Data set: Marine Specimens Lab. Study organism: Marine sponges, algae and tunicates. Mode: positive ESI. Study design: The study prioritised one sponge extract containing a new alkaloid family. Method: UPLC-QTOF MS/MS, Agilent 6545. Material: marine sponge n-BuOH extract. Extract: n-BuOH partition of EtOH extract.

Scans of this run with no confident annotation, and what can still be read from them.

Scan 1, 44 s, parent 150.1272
53.037	29	C4H5+ (loss of C6H11N)
55.055	4	C4H7+ (loss of C6H9N)
55.934	6
61.010	17
65.041	2
67.053	7
72.936	9
77.035	6
78.034	4
80.049	100	C5H6N+ (loss of C5H10)
81.053	26
86.098	3
90.906	8
111.093	4
123.089	6
Call: The ion is C10H16N+. A better scan would help confirm this.
Possible structures for C10H16N [M]+ (probability): 1-pentylpyridin-1-ium, CCCCC[n+]1ccccc1: 0.13 | 1-pentan-3-ylpyridin-1-ium, CCC(CC)[n+]1ccccc1: 0.04 | 1-(2-methylbutyl)pyridin-1-ium, CCC(C)C[n+]1ccccc1: 0.04 | none of these: 0.79

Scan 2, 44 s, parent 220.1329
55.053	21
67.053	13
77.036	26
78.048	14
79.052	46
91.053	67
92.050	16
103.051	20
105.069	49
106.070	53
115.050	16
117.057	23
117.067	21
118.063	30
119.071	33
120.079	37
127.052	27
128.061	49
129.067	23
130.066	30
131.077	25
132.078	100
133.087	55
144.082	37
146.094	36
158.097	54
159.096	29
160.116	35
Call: The ion is C13H18NO2+. A better scan would help confirm this. Much of the strong signal is not assigned to this ion.

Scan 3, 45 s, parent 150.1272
51.023	8	C4H3+ (loss of C6H13N)
53.038	22	C4H5+ (loss of C6H11N)
55.027	4
55.053	19	C4H7+ (loss of C6H9N)
55.934	3
65.034	3
72.934	4
74.930	6
78.031	17
80.049	100	C5H6N+ (loss of C5H10)
82.068	8
94.063	6
107.008	3
111.089	4
Call: The ion is C10H16N+. A better scan would help confirm this.
Possible structures for C10H16N [M]+ (probability): 1-pentylpyridin-1-ium, CCCCC[n+]1ccccc1: 0.13 | 1-pentan-3-ylpyridin-1-ium, CCC(CC)[n+]1ccccc1: 0.04 | 1-(2-methylbutyl)pyridin-1-ium, CCC(C)C[n+]1ccccc1: 0.04 | none of these: 0.79

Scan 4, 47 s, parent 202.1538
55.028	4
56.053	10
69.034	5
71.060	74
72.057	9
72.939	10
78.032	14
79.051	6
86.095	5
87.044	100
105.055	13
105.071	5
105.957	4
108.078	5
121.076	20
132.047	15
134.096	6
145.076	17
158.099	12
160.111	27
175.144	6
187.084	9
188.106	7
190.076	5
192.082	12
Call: Low-mass fragments fit 87.044 C4H7O2+, 71.060 C3H7N2+. Candidate ion formulas, none certain: C9H20N3O2+ 0.09.

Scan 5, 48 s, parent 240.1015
65.037	15	C5H5+
81.044	12
89.039	14	C7H5+
91.058	43
115.053	26	C9H7+
116.048	100	C8H6N+
117.058	18
127.055	23	C10H7+
128.060	17
141.069	58	C11H9+ (loss of C4H5NO2)
152.062	64
153.065	21
155.077	12
165.070	64	C13H9+ (loss of C2H5NO2)
166.068	46
167.078	69
168.078	51
176.068	23
178.080	16
179.076	22
181.091	11
182.093	11
192.083	19
193.087	65
194.097	31	C14H12N+ (loss of CH2O2)
196.112	45	C14H14N+ (loss of CO2)
197.110	18
240.102	12	C15H14NO2+ (precursor)
Call: Ion formula probably C15H14NO2+. A better scan would help confirm this.

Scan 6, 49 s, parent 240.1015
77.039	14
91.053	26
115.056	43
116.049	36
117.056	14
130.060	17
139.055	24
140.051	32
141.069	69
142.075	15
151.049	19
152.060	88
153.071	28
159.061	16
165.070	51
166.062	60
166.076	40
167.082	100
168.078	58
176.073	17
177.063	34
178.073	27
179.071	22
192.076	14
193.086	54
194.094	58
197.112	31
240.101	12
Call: Ion formula probably C15H14NO2+. Much of the strong signal is not assigned to this ion.

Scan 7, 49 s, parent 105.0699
50.015	27
51.023	100	C4H3+ (loss of C4H6)
52.026	14
77.039	50	C6H5+ (loss of C2H4)
78.040	4
Call: The ion is C8H9+. A better scan would help confirm this.

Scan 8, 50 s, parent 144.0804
51.025	19
61.010	3
63.024	7	C5H3+ (loss of C5H7N)
65.037	45	C5H5+ (loss of C5H5N)
66.041	5
67.045	4
75.024	16
77.039	40	C6H5+ (loss of C4H5N)
79.054	2
89.039	41	C7H5+ (loss of C3H5N)
90.046	33
91.055	95	C7H7+ (loss of C3H3N)
92.056	18
102.045	7
115.056	100
116.057	36
117.060	31
117.070	25	C9H9+ (loss of HCN)
118.066	7	C8H8N+ (loss of C2H2)
126.045	8
127.052	10
127.989	4
128.052	19
141.061	5
142.062	5
144.083	4
Call: The ion is C10H10N+.

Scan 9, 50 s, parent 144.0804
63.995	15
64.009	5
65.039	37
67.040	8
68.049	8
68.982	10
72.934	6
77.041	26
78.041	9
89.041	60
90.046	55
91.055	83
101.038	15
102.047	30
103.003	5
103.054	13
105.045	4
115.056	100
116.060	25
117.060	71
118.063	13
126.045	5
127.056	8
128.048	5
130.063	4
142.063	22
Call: The ion is C10H10N+. Much of the strong signal is not assigned to this ion.

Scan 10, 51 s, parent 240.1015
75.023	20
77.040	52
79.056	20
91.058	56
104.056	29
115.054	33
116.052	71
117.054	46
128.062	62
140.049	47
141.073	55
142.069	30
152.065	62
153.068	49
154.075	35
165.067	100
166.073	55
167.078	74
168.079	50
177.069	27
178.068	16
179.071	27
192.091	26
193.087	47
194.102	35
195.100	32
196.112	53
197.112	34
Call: Ion formula probably C15H14NO2+. A better scan would help confirm this. Much of the strong signal is not assigned to this ion.

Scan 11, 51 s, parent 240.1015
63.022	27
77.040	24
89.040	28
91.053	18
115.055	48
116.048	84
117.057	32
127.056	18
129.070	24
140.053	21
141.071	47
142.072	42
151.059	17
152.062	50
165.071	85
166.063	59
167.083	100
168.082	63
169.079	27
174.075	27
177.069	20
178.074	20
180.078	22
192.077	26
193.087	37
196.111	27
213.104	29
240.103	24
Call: Ion formula probably C15H14NO2+.

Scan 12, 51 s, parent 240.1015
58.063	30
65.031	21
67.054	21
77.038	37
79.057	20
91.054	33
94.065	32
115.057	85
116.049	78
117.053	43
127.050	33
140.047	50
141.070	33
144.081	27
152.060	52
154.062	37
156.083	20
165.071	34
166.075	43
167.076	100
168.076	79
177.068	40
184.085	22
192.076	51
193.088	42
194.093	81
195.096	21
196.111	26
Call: Ion formula probably C15H14NO2+. A better scan would help confirm this. Much of the strong signal is not assigned to this ion.

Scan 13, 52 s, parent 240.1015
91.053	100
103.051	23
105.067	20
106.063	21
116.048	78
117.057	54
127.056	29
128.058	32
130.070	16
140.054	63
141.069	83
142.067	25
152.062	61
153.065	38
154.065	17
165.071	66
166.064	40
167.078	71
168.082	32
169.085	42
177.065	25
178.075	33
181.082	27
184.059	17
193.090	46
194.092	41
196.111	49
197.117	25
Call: Ion formula probably C15H14NO2+. Much of the strong signal is not assigned to this ion.

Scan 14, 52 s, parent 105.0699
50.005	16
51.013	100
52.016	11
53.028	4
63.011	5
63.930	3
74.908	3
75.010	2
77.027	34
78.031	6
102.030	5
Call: Ion formula probably C8H9+. Much of the strong signal is not assigned to this ion.

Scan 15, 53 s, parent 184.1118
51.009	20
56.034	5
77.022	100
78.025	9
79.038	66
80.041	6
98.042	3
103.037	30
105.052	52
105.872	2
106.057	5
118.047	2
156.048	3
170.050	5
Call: The ion is C13H14N+. A better scan would help confirm this. Much of the strong signal is not assigned to this ion.

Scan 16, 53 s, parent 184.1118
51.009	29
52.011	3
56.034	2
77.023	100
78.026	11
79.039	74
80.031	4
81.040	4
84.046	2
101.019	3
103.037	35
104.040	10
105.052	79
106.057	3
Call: The ion is C13H14N+. A better scan would help confirm this. Much of the strong signal is not assigned to this ion.

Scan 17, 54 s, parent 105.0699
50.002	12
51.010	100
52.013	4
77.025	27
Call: Ion formula probably C8H9+. Much of the strong signal is not assigned to this ion.

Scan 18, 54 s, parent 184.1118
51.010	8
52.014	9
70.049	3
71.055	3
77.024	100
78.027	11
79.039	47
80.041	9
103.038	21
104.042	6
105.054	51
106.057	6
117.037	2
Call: The ion is C13H14N+. A better scan would help confirm this. Much of the strong signal is not assigned to this ion.

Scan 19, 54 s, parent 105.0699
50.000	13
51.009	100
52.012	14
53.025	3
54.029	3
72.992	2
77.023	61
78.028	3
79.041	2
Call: Ion formula probably C8H9+. Much of the strong signal is not assigned to this ion.
